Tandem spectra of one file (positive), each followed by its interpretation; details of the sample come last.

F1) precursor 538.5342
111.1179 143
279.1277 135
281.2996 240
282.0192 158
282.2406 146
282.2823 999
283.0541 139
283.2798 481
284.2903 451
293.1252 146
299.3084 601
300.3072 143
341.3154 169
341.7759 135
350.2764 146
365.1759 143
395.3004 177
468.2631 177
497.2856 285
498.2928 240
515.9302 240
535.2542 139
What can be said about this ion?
By mass alone: 111.1179 C8H15+. Observed at 5.5 min.

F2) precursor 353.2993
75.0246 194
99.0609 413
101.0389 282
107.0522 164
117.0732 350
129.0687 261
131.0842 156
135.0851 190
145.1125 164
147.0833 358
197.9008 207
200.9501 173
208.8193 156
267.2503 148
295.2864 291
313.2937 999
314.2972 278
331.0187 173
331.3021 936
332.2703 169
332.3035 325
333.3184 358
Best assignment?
By mass alone: 101.0389 C8H5+. Observed at 5.7 min.

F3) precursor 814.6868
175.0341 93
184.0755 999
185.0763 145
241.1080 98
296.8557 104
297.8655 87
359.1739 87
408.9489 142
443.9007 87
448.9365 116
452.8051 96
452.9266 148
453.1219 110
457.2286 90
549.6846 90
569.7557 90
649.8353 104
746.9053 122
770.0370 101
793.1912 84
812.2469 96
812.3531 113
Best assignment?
Ion formula probably C47H94N2O6P+. The selected precursor is its M+1 isotope peak. Observed at 6.0 min.

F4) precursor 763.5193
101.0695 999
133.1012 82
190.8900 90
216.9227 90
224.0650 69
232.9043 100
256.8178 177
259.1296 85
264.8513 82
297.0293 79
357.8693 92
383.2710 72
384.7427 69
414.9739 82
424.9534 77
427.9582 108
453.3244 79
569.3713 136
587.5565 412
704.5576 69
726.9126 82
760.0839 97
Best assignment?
By mass alone: 133.1012 C10H13+, 101.0695 C4H9N2O+. Observed at 7.2 min.

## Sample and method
Species: Homo sapiens
Mass spectrometer: maXis
This injection: run type: standard
Project: DrugMetabolism
Accession: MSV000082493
